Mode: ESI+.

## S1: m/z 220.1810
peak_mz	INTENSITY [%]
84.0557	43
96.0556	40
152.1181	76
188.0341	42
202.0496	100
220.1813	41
Losses from the precursor: C5H8 to 152.1181. Low-mass fragments fit 152.1181 C8H14N3+, 96.0556 C4H6N3+, 84.0557 C3H6N3+. No formula scored well. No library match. Observed at 6.4 min.

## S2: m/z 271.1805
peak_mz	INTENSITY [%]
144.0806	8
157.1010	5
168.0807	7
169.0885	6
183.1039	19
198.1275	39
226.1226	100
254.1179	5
Losses from the precursor: C2H7N to 226.1226. Peaks explained: 226.1226 C15H16NO+, 198.1275 C14H16N+, 168.0807 C12H10N+, 144.0806 C10H10N+. C17H23N2O+; most likely C17H22N2O as [M+H]+. No structure assigned. Observed at 6.5 min.

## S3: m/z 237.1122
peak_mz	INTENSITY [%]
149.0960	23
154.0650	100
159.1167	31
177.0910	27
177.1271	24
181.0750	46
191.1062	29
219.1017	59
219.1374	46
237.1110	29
Losses from the precursor: H2O to 219.1017, CH2O2 to 191.1062, C2H4O2 to 177.0910. Main product ions: 219.1017 C13H15O3+, 191.1062 C12H15O2+, 159.1167 C12H15+. The ion is C13H17O4+. Observed at 6.5 min.

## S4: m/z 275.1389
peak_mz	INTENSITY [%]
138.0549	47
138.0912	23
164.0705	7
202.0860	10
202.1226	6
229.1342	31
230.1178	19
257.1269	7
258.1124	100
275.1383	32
Losses from the precursor: NH3 to 258.1124, CH3NO to 230.1178, CH2O2 to 229.1342. Fragment formulas: 258.1124 C15H16NO3+, 229.1342 C14H17N2O+, 138.0549 C7H8NO2+. C15H19N2O3+; most likely C15H18N2O3 as [M+H]+. No structure assigned. Observed at 7.3 min.

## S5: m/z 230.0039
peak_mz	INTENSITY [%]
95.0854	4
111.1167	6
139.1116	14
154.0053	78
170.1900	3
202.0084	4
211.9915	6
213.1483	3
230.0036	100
Candidate ion formulas, none certain: C9H9ClNO2S+ 0.82. Under C9H9ClNO2S+: main product ions: 202.0084 C8H9ClNOS+, 154.0053 C7H5ClNO+. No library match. Observed at 7.9 min.

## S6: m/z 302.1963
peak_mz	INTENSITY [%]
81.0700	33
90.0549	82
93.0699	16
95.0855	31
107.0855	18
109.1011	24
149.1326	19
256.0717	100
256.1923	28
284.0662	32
Fragments: 109.1011 C8H13+, 95.0855 C7H11+, 90.0549 C3H8NO2+, 81.0700 C6H9+. C15H28NO5+; most likely C15H27NO5 as [M+H]+. No structure assigned. Observed at 8.2 min.

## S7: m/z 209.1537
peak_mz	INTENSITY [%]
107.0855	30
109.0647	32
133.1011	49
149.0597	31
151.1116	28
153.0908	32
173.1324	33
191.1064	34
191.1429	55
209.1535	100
Losses from the precursor: H2O to 191.1429, 2 H2O to 173.1324, C4H8 to 153.0908. Fragment formulas: 191.1429 C13H19O+, 173.1324 C13H17+, 153.0908 C9H13O2+, 109.0647 C7H9O+. C13H21O2+; most likely C13H20O2 as [M+H]+. No structure assigned. Observed at 8.8 min.
Ranked candidates for C13H20O2 [M+H]+: 14% CC(=O)C=CC12OC1(C)CCCC2(C)C; 86% not listed

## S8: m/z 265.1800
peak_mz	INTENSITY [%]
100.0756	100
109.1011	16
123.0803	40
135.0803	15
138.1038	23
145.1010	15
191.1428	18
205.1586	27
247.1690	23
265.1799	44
Losses from the precursor: H2O to 247.1690, C2H4O2 to 205.1586. The ion is C16H25O3+. Observed at 8.8 min.

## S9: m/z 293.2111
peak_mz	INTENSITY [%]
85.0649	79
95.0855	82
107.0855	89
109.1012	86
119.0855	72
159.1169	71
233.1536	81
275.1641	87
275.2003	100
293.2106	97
Losses from the precursor: H2O to 275.2003. Main product ions: 275.2003 C18H27O2+, 233.1536 C15H21O2+, 109.1012 C8H13+, 107.0855 C8H11+, 95.0855 C7H11+, 85.0649 C5H9O+. C18H29O3+; most likely C18H28O3 as [M+H]+. No structure assigned. Observed at 9.1 min.

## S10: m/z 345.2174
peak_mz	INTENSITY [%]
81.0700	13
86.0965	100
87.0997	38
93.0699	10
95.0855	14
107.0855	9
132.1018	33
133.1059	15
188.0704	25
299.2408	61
Low-mass fragments fit 132.1018 C6H14NO2+, 95.0855 C7H11+, 93.0699 C7H9+, 86.0965 C5H12N+, 81.0700 C6H9+. Possible markers: 86.0965 (leucine or isoleucine immonium). No formula scored well. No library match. Observed at 9.7 min.

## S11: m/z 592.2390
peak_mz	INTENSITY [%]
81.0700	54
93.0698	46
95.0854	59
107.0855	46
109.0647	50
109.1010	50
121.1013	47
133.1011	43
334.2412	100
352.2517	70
C29H38NO12+; most likely C29H34O12 as [M+NH4]+. No structure assigned. Likely class: Prenol lipids. A better scan would help confirm this. Observed at 9.9 min.

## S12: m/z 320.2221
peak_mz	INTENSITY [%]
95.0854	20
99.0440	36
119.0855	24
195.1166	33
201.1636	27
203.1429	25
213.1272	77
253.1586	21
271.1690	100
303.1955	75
Losses from the precursor: NH3 to 303.1955. Candidate ion formulas, none certain: C19H30NO3+ 0.84. Under C19H30NO3+: fragment formulas: 303.1955 C19H27O3+, 271.1690 C18H23O2+, 203.1429 C14H19O+, 201.1636 C15H21+, 119.0855 C9H11+, 99.0440 C5H7O2+. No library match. Observed at 10.5 min.

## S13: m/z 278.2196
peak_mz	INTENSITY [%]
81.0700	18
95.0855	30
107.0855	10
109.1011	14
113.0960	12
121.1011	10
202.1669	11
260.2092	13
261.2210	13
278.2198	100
Losses from the precursor: H2O to 260.2092. The ion is C18H29O2+. What was isolated is the M+1 isotope of that ion. Observed at 10.6 min.

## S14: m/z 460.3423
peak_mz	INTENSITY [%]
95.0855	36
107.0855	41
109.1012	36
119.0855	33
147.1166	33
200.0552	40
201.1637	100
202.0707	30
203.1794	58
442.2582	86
Fragments: 203.1794 C15H23+, 201.1637 C15H21+, 147.1166 C11H15+, 109.1012 C8H13+, 107.0855 C8H11+, 95.0855 C7H11+. Best ion formula, uncertain: C28H46NO4+. Observed at 10.8 min.

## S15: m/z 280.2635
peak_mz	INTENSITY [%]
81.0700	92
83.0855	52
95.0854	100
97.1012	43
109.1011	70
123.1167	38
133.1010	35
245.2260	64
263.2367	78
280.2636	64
Losses from the precursor: NH3 to 263.2367, H2O + NH3 to 245.2260. Main product ions: 95.0854 C7H11+, 81.0700 C6H9+. Likely the lipid FA 18:2 amide (C18H33NO, [M+H]+). Observed at 10.9 min.

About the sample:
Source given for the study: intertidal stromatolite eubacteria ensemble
Instrument: Q Exactive
This injection: method: C18 reverse phase, positive ESI, Q Exactive; setting: stromatolite barrage pool; site: S8; material: pool water (dissolved organic matter)
Dataset: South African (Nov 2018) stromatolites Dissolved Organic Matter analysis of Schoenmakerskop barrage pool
